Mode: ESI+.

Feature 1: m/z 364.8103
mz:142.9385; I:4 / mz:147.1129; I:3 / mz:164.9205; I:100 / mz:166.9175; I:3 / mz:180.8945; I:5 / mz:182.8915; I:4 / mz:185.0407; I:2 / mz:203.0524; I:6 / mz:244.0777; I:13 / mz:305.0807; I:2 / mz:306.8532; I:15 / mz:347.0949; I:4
Likely inorganic or metal-containing ion. Eluted at 36 s.

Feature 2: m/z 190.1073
mz:82.0672; I:10 / mz:83.0516; I:10 / mz:84.0482; I:5 / mz:84.0820; I:19; annotation:C5H10N+ / mz:84.9613; I:10 / mz:98.0978; I:100 / mz:99.0990; I:7 / mz:101.0605; I:35; annotation:C5H9O2+ (loss of C3H7NO2) / mz:110.0712; I:7 / mz:112.0509; I:7 / mz:114.9549; I:6 / mz:123.9477; I:5 / mz:126.0920; I:51; annotation:C7H12NO+ (loss of CH2O2 + H2O) / mz:127.0962; I:11 / mz:136.9324; I:5 / mz:144.1022; I:25; annotation:C7H14NO2+ (loss of CH2O2)
Ion formula C8H16NO4+; adduct and structure open. This scan alone may not settle the call. Eluted at 50 s.

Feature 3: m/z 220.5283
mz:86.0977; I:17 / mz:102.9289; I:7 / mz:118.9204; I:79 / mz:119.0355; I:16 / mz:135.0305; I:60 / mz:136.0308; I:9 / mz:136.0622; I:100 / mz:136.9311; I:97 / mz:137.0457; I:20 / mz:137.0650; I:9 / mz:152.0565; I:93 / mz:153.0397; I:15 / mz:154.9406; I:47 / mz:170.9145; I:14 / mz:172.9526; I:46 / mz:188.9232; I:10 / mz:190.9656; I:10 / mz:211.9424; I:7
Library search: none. Formula: undetermined. Eluted at 54 s.

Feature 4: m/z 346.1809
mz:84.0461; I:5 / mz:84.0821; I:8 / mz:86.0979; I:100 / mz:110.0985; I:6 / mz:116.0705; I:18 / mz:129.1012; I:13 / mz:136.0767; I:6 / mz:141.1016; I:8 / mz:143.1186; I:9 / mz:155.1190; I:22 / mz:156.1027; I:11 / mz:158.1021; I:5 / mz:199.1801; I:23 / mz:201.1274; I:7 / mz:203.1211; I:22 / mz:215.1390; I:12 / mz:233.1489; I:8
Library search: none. Formula: undetermined. Low-mass fragments fit 156.1027 C8H14NO2+, 143.1186 C7H15N2O+, 136.0767 C8H10NO+, 116.0705 C5H10NO2+. Eluted at 210 s.

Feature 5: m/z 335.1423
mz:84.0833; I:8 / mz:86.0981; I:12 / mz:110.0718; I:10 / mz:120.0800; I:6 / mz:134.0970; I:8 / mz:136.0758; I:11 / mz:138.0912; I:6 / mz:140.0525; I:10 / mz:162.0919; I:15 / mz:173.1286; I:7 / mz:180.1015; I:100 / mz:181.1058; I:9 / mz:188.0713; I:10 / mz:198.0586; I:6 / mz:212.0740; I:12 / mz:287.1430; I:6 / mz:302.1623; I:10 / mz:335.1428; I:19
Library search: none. Formula: undetermined. Low-mass fragments fit 136.0758 C8H10NO+, 134.0970 C9H12N+, 110.0718 C5H8N3+. Eluted at 238 s.

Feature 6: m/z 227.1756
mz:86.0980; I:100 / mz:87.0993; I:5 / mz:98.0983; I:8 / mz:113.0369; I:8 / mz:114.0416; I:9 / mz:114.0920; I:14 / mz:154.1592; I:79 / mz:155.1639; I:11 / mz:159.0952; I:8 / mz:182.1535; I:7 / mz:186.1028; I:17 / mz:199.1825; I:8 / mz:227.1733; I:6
Best ion formula, uncertain: C12H23N2O2+. This spectrum alone may not be enough to confirm it. Some main peaks are unassigned, so the spectrum may be mixed. Eluted at 280 s.

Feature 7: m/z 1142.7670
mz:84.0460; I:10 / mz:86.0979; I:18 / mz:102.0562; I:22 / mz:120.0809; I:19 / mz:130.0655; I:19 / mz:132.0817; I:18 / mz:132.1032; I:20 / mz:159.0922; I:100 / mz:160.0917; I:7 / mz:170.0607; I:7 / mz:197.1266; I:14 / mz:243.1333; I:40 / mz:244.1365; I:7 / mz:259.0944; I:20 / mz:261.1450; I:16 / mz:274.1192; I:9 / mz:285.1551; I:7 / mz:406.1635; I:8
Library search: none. Formula: undetermined. Low-mass fragments fit 159.0922 C10H11N2+, 132.0817 C9H10N+, 130.0655 C9H8N+, 120.0809 C8H10N+. Possible markers: 159.0922 (tryptophan immonium), 130.0655 (indole methylene), 120.0809 (phenylalanine immonium). Eluted at 280 s.

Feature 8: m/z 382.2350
mz:84.0823; I:4 / mz:155.0115; I:10; annotation:C3H8O5P+ / mz:210.2218; I:100; annotation:C14H28N+ / mz:211.2259; I:12 / mz:228.2324; I:33; annotation:C14H30NO+ / mz:229.2336; I:4 / mz:308.1990; I:7; annotation:C14H31NO4P+ (loss of C3H6O2) / mz:364.2224; I:9 / mz:382.2369; I:4; annotation:precursor
Best ion formula, uncertain: C17H37NO6P+. Eluted at 337 s.

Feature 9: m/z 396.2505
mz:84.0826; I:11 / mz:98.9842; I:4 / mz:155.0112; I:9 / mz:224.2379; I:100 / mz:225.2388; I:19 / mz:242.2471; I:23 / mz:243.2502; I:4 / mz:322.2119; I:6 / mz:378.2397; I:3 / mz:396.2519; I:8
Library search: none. Formula candidates: C18H39NO6P+ (score 0.86, explains 45%). The first would be C18H38NO6P as [M+H]+. Under C18H39NO6P+: assigned ions: 224.2379 C15H30N+, 155.0112 C3H8O5P+, 98.9842 H4O4P+. Eluted at 350 s.

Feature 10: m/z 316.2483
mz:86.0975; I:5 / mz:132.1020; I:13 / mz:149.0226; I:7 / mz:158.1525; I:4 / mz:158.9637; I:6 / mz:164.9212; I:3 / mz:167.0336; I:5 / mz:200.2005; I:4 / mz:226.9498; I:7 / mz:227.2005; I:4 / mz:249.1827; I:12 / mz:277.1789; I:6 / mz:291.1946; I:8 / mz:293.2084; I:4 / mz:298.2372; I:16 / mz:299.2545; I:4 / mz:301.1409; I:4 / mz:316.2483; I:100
Ion formula C17H34NO4+; adduct and structure open. Eluted at 392 s.

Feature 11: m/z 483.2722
mz:93.0719; I:3 / mz:95.0866; I:5; annotation:C7H11+ / mz:104.1070; I:5 / mz:121.1032; I:5 / mz:135.1156; I:4 / mz:184.0757; I:4 / mz:257.2480; I:5; annotation:C16H33O2+ / mz:311.2581; I:100; annotation:C19H35O3+ / mz:312.2633; I:25 / mz:313.2729; I:54 / mz:314.2786; I:4 / mz:341.3021; I:6
Likely formula C22H43O9P ([M+H]+, ion C22H44O9P+). Class: Glycerophospholipids. This scan alone may not settle the call. Eluted at 434 s.

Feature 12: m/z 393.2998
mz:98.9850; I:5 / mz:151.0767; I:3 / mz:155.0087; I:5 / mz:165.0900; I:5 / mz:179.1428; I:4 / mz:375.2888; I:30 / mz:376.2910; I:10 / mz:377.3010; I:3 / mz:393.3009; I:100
Likely formula C24H40O4 ([M+H]+, ion C24H41O4+). Eluted at 449 s.

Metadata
Organism or sample type: Kyphosus sandwicensis
Mass spectrometer: maXis
Preparation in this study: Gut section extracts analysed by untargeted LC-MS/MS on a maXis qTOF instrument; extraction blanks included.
Setting: farmed
Treatment: mixed Sargassum and Gracilaria diet
Material: hindgut
Title: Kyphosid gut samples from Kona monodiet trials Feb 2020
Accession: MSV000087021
